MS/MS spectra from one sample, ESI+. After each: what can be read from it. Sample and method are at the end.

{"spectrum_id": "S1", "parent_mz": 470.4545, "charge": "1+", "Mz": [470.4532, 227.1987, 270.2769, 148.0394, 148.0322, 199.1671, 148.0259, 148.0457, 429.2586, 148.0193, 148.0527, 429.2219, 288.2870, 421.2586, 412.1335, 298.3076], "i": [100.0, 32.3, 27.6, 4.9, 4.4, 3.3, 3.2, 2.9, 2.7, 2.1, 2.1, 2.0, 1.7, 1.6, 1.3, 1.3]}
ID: Ion formula probably C29H60NO3+. Estimated probability 0.80. Elutes at 10.0 min.
Peak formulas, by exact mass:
- m/z 470.4532 C29H60NO3+ (precursor)
- m/z 298.3076 C19H40NO+
- m/z 288.2870 C17H38NO2+
- m/z 270.2769 C17H36NO+
- m/z 227.1987 C14H27O2+
- m/z 199.1671 C12H23O2+

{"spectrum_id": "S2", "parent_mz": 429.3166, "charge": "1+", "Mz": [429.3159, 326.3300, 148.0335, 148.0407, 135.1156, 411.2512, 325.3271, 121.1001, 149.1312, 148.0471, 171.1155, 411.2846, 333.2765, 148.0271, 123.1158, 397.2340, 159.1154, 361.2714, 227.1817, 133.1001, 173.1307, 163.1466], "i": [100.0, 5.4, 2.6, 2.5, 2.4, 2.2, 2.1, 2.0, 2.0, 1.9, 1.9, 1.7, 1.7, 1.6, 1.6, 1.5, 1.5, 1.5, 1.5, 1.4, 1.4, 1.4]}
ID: Ion formula probably C22H46NaO6+. This ion alone may not settle the call. Elutes at 10.0 min.

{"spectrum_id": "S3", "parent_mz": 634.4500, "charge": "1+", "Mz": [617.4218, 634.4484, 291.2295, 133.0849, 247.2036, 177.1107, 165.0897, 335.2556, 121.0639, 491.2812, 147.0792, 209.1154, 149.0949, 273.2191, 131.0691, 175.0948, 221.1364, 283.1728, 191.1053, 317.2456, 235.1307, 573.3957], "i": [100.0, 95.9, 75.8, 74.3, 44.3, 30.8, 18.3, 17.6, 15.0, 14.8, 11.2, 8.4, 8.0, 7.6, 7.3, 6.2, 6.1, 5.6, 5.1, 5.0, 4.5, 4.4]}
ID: [M+NH4]+ of C33H60O10; best candidate, uncertain: Nonoxynol-9, CCCCCCCCCc1ccc(OCCOCCOCCOCCOCCOCCOCCOCCOCCO)cc1. Likely class: Phenol ethers. Estimated probability 0.52. Elutes at 10.0 min.
Candidates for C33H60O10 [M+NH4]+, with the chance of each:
- Nonoxynol-9, CCCCCCCCCc1ccc(OCCOCCOCCOCCOCCOCCOCCOCCOCCO)cc1 (0.52)
- CCC(C)CCC(CC)c1ccc(OCCOCCOCCOCCOCCOCCOCCOCCOCCO)cc1 (0.07)
- CCC(C)CC(C)(CC)c1ccc(OCCOCCOCCOCCOCCOCCOCCOCCOCCO)cc1 (0.06)
- CCCCCCC(C)(C)c1ccc(OCCOCCOCCOCCOCCOCCOCCOCCOCCO)cc1 (0.05)
- none of these (0.30)
Peak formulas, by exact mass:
- m/z 634.4484 C33H64NO10+ (precursor)
- m/z 617.4218 C33H61O10+
- m/z 573.3957 C31H57O9+
- m/z 491.2812 C24H43O10+
- m/z 335.2556 C21H35O3+
- m/z 317.2456 C21H33O2+
- m/z 291.2295 C19H31O2+
- m/z 283.1728 C12H27O7+
- m/z 273.2191 C19H29O+
- m/z 247.2036 C17H27O+
- m/z 235.1307 C14H19O3+
- m/z 221.1364 C10H21O5+
- m/z 209.1154 C12H17O3+
- m/z 191.1053 C12H15O2+
- m/z 177.1107 C8H17O4+
- m/z 175.0948 C8H15O4+
- m/z 165.0897 C10H13O2+
- m/z 149.0949 C10H13O+
- m/z 147.0792 C10H11O+
- m/z 133.0849 C6H13O3+
- m/z 131.0691 C6H11O3+
- m/z 121.0639 C8H9O+

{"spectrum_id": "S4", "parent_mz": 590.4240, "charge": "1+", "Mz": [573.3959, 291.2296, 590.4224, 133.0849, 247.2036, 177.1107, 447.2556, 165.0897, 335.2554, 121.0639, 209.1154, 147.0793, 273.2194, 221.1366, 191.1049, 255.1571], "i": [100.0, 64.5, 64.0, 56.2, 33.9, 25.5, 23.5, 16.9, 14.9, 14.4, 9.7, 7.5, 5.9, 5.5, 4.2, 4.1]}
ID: Tentatively CCCCCCCCCc1ccc(OCCOCCOCCOCCOCCOCCOCCOCCO)cc1 or a related isomer (C31H56O9, [M+NH4]+). Likely class: Benzene and substituted derivatives. Estimated probability 0.52. Elutes at 10.1 min.
Candidates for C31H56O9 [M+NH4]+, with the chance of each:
- CCCCCCC(C)(C)c1ccc(OCCOCCOCCOCCOCCOCCOCCOCCO)cc1 (0.19)
- CCCCCCCCCc1ccc(OCCOCCOCCOCCOCCOCCOCCOCCO)cc1 (0.19)
- none of these (0.62)
Peak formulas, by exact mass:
- m/z 590.4224 C31H60NO9+ (precursor)
- m/z 573.3959 C31H57O9+
- m/z 447.2556 C22H39O9+
- m/z 291.2296 C19H31O2+
- m/z 273.2194 C19H29O+
- m/z 255.1571 C14H23O4+
- m/z 247.2036 C17H27O+
- m/z 209.1154 C12H17O3+
- m/z 191.1049 C12H15O2+
- m/z 165.0897 C10H13O2+
- m/z 147.0793 C10H11O+
- m/z 121.0639 C8H9O+

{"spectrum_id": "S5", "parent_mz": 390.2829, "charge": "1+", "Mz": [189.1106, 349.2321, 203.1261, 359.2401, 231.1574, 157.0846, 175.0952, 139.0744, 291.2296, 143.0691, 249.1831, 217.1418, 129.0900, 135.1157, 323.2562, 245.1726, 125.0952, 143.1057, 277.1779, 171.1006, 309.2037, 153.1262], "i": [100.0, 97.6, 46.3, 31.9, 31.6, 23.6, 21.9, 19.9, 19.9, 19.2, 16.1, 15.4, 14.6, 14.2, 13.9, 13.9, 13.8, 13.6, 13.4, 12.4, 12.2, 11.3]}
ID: Ion C20H40NO6+, likely [M+NH4]+ of C20H36O6; structure open. Estimated probability 0.83. Elutes at 10.1 min.
Peak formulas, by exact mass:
- m/z 359.2401 C19H35O6+
- m/z 309.2037 C18H29O4+
- m/z 291.2296 C19H31O2+
- m/z 277.1779 C17H25O3+
- m/z 245.1726 C13H25O4+
- m/z 231.1574 C12H23O4+
- m/z 217.1418 C11H21O4+
- m/z 203.1261 C10H19O4+
- m/z 189.1106 C9H17O4+
- m/z 175.0952 C8H15O4+
- m/z 171.1006 C9H15O3+
- m/z 157.0846 C8H13O3+
- m/z 153.1262 C10H17O+
- m/z 143.1057 C8H15O2+
- m/z 143.0691 C7H11O3+
- m/z 139.0744 C8H11O2+
- m/z 135.1157 C10H15+
- m/z 129.0900 C7H13O2+
- m/z 125.0952 C8H13O+

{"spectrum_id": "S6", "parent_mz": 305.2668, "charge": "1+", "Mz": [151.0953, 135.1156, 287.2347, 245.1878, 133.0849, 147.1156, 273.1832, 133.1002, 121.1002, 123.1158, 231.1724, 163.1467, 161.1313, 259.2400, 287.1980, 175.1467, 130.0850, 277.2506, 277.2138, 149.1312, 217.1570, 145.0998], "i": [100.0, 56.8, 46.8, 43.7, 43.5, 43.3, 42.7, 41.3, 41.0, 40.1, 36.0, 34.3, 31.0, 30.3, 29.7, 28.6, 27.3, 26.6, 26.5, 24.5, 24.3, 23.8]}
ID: Tentatively 2-[2-(2-undecoxyethoxy)ethoxy]ethanol, CCCCCCCCCCCOCCOCCOCCO or a related isomer (C17H36O4, [M+H]+). Elutes at 10.1 min.

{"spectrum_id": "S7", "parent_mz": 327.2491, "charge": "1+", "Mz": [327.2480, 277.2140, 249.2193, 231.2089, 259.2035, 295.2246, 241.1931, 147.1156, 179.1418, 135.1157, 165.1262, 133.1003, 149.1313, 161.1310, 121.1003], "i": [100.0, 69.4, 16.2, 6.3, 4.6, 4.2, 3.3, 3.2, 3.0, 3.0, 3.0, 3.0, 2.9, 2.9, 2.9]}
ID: Ion formula probably C17H36NaO4+. This ion alone may not settle the call. Elutes at 10.1 min.

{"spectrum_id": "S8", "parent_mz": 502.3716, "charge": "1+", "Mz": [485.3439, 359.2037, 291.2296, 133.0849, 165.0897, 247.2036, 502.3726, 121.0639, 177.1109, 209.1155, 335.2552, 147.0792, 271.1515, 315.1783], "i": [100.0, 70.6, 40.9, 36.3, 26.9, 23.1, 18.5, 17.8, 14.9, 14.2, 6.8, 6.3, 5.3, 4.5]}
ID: Ion C27H52NO7+, likely [M+NH4]+ of C27H48O7; structure open. Likely class: Benzene and substituted derivatives. Estimated probability 0.89. Elutes at 10.1 min.
Candidates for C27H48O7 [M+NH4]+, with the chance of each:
- CCCCCCC(C)(C)c1ccc(OCCOCCOCCOCCOCCOCCO)cc1 (0.13)
- CCCCCCCCCc1ccc(OCCOCCOCCOCCOCCOCCO)cc1 (0.12)
- none of these (0.75)
Peak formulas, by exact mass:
- m/z 502.3726 C27H52NO7+ (precursor)
- m/z 485.3439 C27H49O7+
- m/z 359.2037 C18H31O7+
- m/z 315.1783 C16H27O6+
- m/z 271.1515 C14H23O5+
- m/z 247.2036 C17H27O+
- m/z 209.1155 C12H17O3+
- m/z 165.0897 C10H13O2+
- m/z 147.0792 C10H11O+
- m/z 121.0639 C8H9O+

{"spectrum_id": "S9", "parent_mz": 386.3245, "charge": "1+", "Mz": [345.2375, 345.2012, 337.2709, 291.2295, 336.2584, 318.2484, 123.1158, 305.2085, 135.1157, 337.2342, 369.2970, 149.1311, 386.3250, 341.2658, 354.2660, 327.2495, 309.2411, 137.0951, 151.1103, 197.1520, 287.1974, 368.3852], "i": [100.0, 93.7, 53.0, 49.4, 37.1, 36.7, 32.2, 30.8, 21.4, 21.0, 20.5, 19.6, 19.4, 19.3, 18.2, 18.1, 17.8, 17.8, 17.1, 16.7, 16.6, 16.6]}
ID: Precursor loses NH3 to 369.2970, C2H7N to 341.2658. By mass alone: 151.1103 C10H15O+, 149.1311 C11H17+, 137.0951 C9H13O+, 135.1157 C10H15+, 123.1158 C9H15+. Elutes at 10.2 min.

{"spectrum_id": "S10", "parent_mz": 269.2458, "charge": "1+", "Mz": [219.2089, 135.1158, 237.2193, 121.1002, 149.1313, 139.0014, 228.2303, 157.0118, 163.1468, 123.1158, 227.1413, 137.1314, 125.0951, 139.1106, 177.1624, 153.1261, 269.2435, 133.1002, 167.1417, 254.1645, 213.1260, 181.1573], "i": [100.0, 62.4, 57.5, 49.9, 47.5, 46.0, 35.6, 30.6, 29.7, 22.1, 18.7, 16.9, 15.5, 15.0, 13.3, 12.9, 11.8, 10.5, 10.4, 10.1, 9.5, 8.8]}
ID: A weak lead: FA 16:1 methyl ester, C17H32O2, [M+H]+. Estimated probability 0.55. Elutes at 10.2 min.
Peak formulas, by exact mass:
- m/z 269.2435 C17H33O2+ (precursor)
- m/z 237.2193 C16H29O+
- m/z 219.2089 C16H27+
- m/z 181.1573 C12H21O+
- m/z 167.1417 C11H19O+
- m/z 153.1261 C10H17O+
- m/z 139.1106 C9H15O+
- m/z 137.1314 C10H17+
- m/z 135.1158 C10H15+
- m/z 133.1002 C10H13+
- m/z 125.0951 C8H13O+
- m/z 123.1158 C9H15+
- m/z 121.1002 C9H13+

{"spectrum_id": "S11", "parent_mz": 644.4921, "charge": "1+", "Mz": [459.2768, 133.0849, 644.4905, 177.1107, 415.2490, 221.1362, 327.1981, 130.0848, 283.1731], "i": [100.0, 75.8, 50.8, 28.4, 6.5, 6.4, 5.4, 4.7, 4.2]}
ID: Tentatively CCCCCCCCCCCCOCCOCCOCCOCCOCCOCCOCCOCCOCCOCCO or a related isomer (C32H66O11, [M+NH4]+). Likely class: Organooxygen compounds. Estimated probability 0.50. Elutes at 10.2 min.
Candidates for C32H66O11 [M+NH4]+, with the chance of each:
- CCCCCCCCCCCCOCCOCCOCCOCCOCCOCCOCCOCCOCCOCCO (0.35)
- CCCCCCCCCCC(C)OCCOCCOCCOCCOCCOCCOCCOCCOCCOCCO (in silico) (0.03)
- none of these (0.62)
Peak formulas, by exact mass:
- m/z 644.4905 C32H70NO11+ (precursor)
- m/z 459.2768 C20H43O11+
- m/z 327.1981 C14H31O8+
- m/z 283.1731 C12H27O7+
- m/z 221.1362 C10H21O5+
- m/z 177.1107 C8H17O4+
- m/z 133.0849 C6H13O3+

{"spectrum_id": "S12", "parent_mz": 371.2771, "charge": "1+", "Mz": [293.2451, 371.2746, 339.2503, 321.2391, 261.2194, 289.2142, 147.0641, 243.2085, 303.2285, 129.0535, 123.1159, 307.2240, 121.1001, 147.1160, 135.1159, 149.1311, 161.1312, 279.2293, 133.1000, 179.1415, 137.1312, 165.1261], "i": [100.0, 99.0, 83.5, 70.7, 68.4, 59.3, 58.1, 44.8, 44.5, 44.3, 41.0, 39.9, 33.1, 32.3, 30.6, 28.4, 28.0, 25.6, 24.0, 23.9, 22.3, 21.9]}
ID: Ion C21H39O5+, likely [M+H]+ of C21H38O5; structure open. Estimated probability 0.83. Elutes at 10.3 min.
Peak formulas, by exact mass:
- m/z 371.2746 C21H39O5+ (precursor)
- m/z 339.2503 C20H35O4+
- m/z 321.2391 C20H33O3+
- m/z 307.2240 C19H31O3+
- m/z 293.2451 C19H33O2+
- m/z 289.2142 C19H29O2+
- m/z 279.2293 C18H31O2+
- m/z 261.2194 C18H29O+
- m/z 243.2085 C18H27+
- m/z 179.1415 C12H19O+
- m/z 165.1261 C11H17O+
- m/z 161.1312 C12H17+
- m/z 149.1311 C11H17+
- m/z 147.1160 C11H15+
- m/z 147.0641 C6H11O4+
- m/z 137.1312 C10H17+
- m/z 135.1159 C10H15+
- m/z 133.1000 C10H13+
- m/z 129.0535 C6H9O3+
- m/z 123.1159 C9H15+
- m/z 121.1001 C9H13+

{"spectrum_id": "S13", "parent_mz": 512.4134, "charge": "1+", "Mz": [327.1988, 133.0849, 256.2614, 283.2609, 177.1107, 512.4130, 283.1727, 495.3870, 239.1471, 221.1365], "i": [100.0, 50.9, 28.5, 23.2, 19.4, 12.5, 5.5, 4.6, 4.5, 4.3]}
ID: Ion formula probably C26H58NO8+. Estimated probability 0.58. Elutes at 10.3 min.
Peak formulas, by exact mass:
- m/z 512.4130 C26H58NO8+ (precursor)
- m/z 327.1988 C14H31O8+
- m/z 283.1727 C12H27O7+
- m/z 256.2614 C16H34NO+
- m/z 239.1471 C10H23O6+
- m/z 221.1365 C10H21O5+
- m/z 177.1107 C8H17O4+
- m/z 133.0849 C6H13O3+

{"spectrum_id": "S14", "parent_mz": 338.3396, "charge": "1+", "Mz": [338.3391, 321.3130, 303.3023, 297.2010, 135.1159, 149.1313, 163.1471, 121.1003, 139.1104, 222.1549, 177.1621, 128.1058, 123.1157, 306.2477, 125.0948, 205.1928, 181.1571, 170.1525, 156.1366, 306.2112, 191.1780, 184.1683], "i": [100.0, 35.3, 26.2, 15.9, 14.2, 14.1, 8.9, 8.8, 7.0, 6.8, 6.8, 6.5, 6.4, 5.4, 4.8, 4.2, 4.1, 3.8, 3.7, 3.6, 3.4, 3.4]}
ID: Likely the lipid FA 22:1 amide (C22H43NO, [M+H]+). Estimated probability 0.75. Elutes at 10.3 min.
Peak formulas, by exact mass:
- m/z 338.3391 C22H44NO+ (precursor)
- m/z 321.3130 C22H41O+
- m/z 303.3023 C22H39+
- m/z 184.1683 C11H22NO+
- m/z 181.1571 C12H21O+
- m/z 177.1621 C13H21+
- m/z 170.1525 C10H20NO+
- m/z 163.1471 C12H19+
- m/z 156.1366 C9H18NO+
- m/z 149.1313 C11H17+
- m/z 139.1104 C9H15O+
- m/z 135.1159 C10H15+
- m/z 128.1058 C7H14NO+
- m/z 125.0948 C8H13O+
- m/z 123.1157 C9H15+
- m/z 121.1003 C9H13+

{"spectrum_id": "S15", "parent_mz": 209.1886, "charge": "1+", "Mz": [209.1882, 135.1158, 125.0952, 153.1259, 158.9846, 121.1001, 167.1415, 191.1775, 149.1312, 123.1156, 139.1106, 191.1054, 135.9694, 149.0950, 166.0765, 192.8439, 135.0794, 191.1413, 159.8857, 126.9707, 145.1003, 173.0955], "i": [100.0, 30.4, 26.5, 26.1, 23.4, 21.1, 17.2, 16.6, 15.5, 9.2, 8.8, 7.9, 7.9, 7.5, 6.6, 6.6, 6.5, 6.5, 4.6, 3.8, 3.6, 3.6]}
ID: Ion C14H25O+, likely [M+H]+ of C14H24O; structure open. Estimated probability 0.73. Elutes at 10.4 min.
Peak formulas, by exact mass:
- m/z 209.1882 C14H25O+ (precursor)
- m/z 191.1775 C14H23+
- m/z 167.1415 C11H19O+
- m/z 153.1259 C10H17O+
- m/z 149.1312 C11H17+
- m/z 139.1106 C9H15O+
- m/z 135.1158 C10H15+
- m/z 125.0952 C8H13O+
- m/z 123.1156 C9H15+
- m/z 121.1001 C9H13+

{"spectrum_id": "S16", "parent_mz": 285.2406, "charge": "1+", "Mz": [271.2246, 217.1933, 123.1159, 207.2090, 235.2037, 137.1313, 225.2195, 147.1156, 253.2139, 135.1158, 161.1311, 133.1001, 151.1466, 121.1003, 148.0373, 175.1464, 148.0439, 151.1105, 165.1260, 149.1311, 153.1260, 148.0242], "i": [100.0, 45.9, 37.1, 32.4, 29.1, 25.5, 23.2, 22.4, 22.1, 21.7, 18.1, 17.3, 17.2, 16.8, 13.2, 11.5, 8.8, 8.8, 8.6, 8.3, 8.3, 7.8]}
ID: Ion C17H33O3+, likely [M+H]+ of C17H32O3; structure open. Estimated probability 0.86. Elutes at 10.4 min.
Peak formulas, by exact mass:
- m/z 271.2246 C16H31O3+
- m/z 253.2139 C16H29O2+
- m/z 235.2037 C16H27O+
- m/z 225.2195 C15H29O+
- m/z 217.1933 C16H25+
- m/z 207.2090 C15H27+
- m/z 153.1260 C10H17O+
- m/z 151.1466 C11H19+
- m/z 151.1105 C10H15O+
- m/z 149.1311 C11H17+
- m/z 147.1156 C11H15+
- m/z 137.1313 C10H17+
- m/z 135.1158 C10H15+
- m/z 133.1001 C10H13+
- m/z 123.1159 C9H15+
- m/z 121.1003 C9H13+

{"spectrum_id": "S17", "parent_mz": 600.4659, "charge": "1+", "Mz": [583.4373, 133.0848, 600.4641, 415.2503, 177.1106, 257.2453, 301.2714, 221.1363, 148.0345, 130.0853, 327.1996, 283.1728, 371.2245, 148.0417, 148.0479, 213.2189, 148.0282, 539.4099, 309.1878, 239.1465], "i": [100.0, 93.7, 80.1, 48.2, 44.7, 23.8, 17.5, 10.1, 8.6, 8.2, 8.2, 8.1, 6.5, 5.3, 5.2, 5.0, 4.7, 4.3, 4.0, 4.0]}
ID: Tentatively Polidocanol, CCCCCCCCCCCCOCCOCCOCCOCCOCCOCCOCCOCCOCCO or a related isomer (C30H62O10, [M+NH4]+). A better scan would help confirm this. Estimated probability 0.51. Elutes at 10.4 min.
Candidates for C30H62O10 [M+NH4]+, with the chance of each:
- Polidocanol, CCCCCCCCCCCCOCCOCCOCCOCCOCCOCCOCCOCCOCCO (0.46)
- none of these (0.54)
Peak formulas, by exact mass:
- m/z 600.4641 C30H66NO10+ (precursor)
- m/z 583.4373 C30H63O10+
- m/z 539.4099 C28H59O9+
- m/z 415.2503 C18H39O10+
- m/z 371.2245 C16H35O9+
- m/z 327.1996 C14H31O8+
- m/z 309.1878 C14H29O7+
- m/z 301.2714 C18H37O3+
- m/z 283.1728 C12H27O7+
- m/z 257.2453 C16H33O2+
- m/z 239.1465 C10H23O6+
- m/z 221.1363 C10H21O5+
- m/z 213.2189 C14H29O+
- m/z 177.1106 C8H17O4+
- m/z 133.0848 C6H13O3+

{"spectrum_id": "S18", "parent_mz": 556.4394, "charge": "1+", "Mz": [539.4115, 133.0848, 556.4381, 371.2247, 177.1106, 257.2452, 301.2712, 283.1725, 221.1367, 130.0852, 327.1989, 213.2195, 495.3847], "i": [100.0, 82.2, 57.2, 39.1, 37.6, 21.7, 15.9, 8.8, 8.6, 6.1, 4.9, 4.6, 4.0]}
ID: Tentatively Octaethylene glycol monododecyl ether, CCCCCCCCCCCCOCCOCCOCCOCCOCCOCCOCCOCCO or a related isomer (C28H58O9, [M+NH4]+). Estimated probability 0.57. Elutes at 10.4 min.
Candidates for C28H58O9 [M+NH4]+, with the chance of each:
- Octaethylene glycol monododecyl ether, CCCCCCCCCCCCOCCOCCOCCOCCOCCOCCOCCOCCO (0.57)
- none of these (0.43)
Peak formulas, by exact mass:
- m/z 556.4381 C28H62NO9+ (precursor)
- m/z 539.4115 C28H59O9+
- m/z 495.3847 C26H55O8+
- m/z 371.2247 C16H35O9+
- m/z 327.1989 C14H31O8+
- m/z 301.2712 C18H37O3+
- m/z 283.1725 C12H27O7+
- m/z 257.2452 C16H33O2+
- m/z 221.1367 C10H21O5+
- m/z 213.2195 C14H29O+
- m/z 177.1106 C8H17O4+
- m/z 133.0848 C6H13O3+

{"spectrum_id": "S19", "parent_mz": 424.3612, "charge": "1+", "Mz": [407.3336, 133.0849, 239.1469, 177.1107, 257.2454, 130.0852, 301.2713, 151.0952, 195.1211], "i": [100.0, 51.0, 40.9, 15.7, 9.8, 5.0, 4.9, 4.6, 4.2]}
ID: [M+NH4]+ of C22H46O6; probably Laureth-5, CCCCCCCCCCCCOCCOCCOCCOCCOCCO or a near isomer. Estimated probability 0.75. Elutes at 10.4 min.
Candidates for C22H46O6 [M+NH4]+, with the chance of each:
- Laureth-5, CCCCCCCCCCCCOCCOCCOCCOCCOCCO (0.75)
- CCCCCCCCCCC(C)OCCOCCOCCOCCOCCO (0.04)
- none of these (0.21)
Peak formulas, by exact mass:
- m/z 407.3336 C22H47O6+
- m/z 239.1469 C10H23O6+
- m/z 195.1211 C8H19O5+
- m/z 151.0952 C6H15O4+

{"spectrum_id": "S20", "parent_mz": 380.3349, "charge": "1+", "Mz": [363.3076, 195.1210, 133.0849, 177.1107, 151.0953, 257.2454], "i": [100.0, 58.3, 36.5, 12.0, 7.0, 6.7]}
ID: [M+NH4]+ of C20H42O5; probably 3,6,9,12-Tetraoxatetracosan-1-ol, CCCCCCCCCCCCOCCOCCOCCOCCO or a near isomer. Likely class: Organooxygen compounds. Estimated probability 0.78. Elutes at 10.5 min.
Candidates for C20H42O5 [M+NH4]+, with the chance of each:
- 3,6,9,12-Tetraoxatetracosan-1-ol, CCCCCCCCCCCCOCCOCCOCCOCCO (0.78)
- 2-[2-[2-[2-(3-methylundecoxy)ethoxy]ethoxy]ethoxy]ethanol, CCCCCCCCC(C)CCOCCOCCOCCOCCO (0.04)
- none of these (0.18)
Peak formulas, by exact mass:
- m/z 363.3076 C20H43O5+
- m/z 195.1210 C8H19O5+
- m/z 151.0953 C6H15O4+

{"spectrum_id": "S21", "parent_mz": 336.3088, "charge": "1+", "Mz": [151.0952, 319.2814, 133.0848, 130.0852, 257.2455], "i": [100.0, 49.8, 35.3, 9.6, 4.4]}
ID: [M+NH4]+ of C18H38O4; probably Triethylene Glycol Monododecyl Ether, CCCCCCCCCCCCOCCOCCOCCO or a near isomer. Likely class: Organooxygen compounds. Estimated probability 0.77. Elutes at 10.5 min.
Candidates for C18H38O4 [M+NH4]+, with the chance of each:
- Triethylene Glycol Monododecyl Ether, CCCCCCCCCCCCOCCOCCOCCO (0.77)
- 2-[2-[2-(10-methylundecoxy)ethoxy]ethoxy]ethanol, CC(C)CCCCCCCCCOCCOCCOCCO (0.03)
- none of these (0.20)
Peak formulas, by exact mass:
- m/z 319.2814 C18H39O4+
- m/z 257.2455 C16H33O2+
- m/z 151.0952 C6H15O4+

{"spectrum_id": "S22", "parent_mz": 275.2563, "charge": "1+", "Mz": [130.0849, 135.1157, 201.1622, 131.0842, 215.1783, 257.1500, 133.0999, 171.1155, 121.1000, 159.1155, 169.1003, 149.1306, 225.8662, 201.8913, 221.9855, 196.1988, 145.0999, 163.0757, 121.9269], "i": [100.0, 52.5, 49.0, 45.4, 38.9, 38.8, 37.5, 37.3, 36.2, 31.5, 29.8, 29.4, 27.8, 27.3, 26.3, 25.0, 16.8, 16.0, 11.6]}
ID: No confident match or formula. Elutes at 10.5 min.

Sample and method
Listed for the study as a whole: Synechococcus, environmental samples
Instrument: Orbitrap Fusion
Preparation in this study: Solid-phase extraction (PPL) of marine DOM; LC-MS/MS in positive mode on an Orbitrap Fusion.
Study design: Interlaboratory comparison of LC-MS analysis of marine dissolved organic matter and algal extracts. Samples include an algal extract, a marine DOM sample and dilutions of the algal extract in the marine DOM matrix, measured in positive mode.
Material: marine DOM (PPL extract)
Method: positive mode MS2, Orbitrap Fusion
Study: DOM Interlab-LCMS 2021 - lab20
